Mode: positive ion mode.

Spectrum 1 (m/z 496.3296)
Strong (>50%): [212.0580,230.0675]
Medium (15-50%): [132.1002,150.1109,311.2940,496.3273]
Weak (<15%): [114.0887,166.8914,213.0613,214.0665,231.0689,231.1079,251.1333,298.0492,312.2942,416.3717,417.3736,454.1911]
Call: Likely formula C24H49NO7S ([M+H]+, ion C24H50NO7S+). (p = 0.89). Elutes at 5.9 min.
Fragment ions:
- 496.3273 = C24H50NO7S+ precursor
- 416.3717 = C24H50NO4+ (SO3 lost)
- 230.0675 = C6H16NO6S+
- 214.0665 = C13H12NS+
- 212.0580 = C6H14NO5S+
- 150.1109 = C6H16NO3+
- 132.1002 = C6H14NO2+
Chance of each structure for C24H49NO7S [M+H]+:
- CCCCCCCCCCCCCCCCCC(=O)OCCN(CCO)CCOS(=O)(=O)O (in silico), p=21%
- other, p=79%

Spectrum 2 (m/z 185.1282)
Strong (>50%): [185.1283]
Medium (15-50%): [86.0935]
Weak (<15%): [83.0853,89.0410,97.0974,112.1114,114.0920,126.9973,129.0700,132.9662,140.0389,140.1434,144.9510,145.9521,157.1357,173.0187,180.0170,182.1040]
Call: Tentative composition C9H17N2O2+. Elutes at 5.4 min.

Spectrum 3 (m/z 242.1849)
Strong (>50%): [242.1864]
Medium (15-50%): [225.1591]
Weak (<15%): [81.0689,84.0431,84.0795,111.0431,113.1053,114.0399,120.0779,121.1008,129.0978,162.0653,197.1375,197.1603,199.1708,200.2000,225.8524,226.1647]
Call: Low-mass fragments fit 121.1008 C9H13+, 84.0795 C5H10N+, 84.0431 C4H6NO+, 81.0689 C6H9+. Commonly read as 84.0795 (lysine or pipecolate immonium), 84.0431 (glutamate or glutamine fragment), though other structures fit. No formula scored well. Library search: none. Elutes at 9.9 min.

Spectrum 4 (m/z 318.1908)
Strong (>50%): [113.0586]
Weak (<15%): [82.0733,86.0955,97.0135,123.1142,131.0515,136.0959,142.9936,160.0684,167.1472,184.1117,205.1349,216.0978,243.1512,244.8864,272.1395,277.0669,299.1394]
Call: Tentative composition C15H28NO6+. (p = 0.58). Elutes at 3.7 min.
Fragment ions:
- 136.0959 = C5H14NO3+
- 113.0586 = C6H9O2+
- 86.0955 = C5H12N+

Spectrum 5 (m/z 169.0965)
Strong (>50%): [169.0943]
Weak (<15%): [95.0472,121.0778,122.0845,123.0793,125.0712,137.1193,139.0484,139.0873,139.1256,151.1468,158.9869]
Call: Tentative composition C8H13N2O2+. Elutes at 7.5 min.

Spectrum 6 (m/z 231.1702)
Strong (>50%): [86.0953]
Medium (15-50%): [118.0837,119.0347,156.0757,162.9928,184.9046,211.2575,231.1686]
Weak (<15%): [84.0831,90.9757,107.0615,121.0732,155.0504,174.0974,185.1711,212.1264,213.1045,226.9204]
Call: The ion is C11H23N2O3+. A better scan would help confirm this. Elutes at 9.9 min.

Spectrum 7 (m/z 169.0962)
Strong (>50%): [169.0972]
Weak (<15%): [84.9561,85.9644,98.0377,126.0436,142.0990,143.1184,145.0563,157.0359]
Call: Tentative composition C8H13N2O2+. A better scan would help confirm this. Elutes at 6.0 min.

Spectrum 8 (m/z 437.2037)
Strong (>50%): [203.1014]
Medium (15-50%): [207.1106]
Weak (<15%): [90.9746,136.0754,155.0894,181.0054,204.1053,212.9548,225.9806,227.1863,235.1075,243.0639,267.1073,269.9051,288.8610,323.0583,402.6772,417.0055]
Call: Likely formula C20H28N4O7 ([M+H]+, ion C20H29N4O7+). (p = 0.88). Elutes at 7.9 min.
Fragment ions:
- 243.0639 = C14H11O4+
- 235.1075 = C15H13N3+•
- 207.1106 = C11H15N2O2+
- 203.1014 = C8H15N2O4+
- 136.0754 = C8H10NO+
Chance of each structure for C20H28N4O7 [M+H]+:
- CC(N)C(=O)NC(Cc1ccc(O)cc1)C(=O)N1CCCC1C(=O)NC(CO)C(=O)O (in silico), p=21%
- other, p=79%

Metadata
MS platform: maXis 4G
Run type: blank
Project: AMG Bloom Attack
Tags: bacteria, cultures, bloom
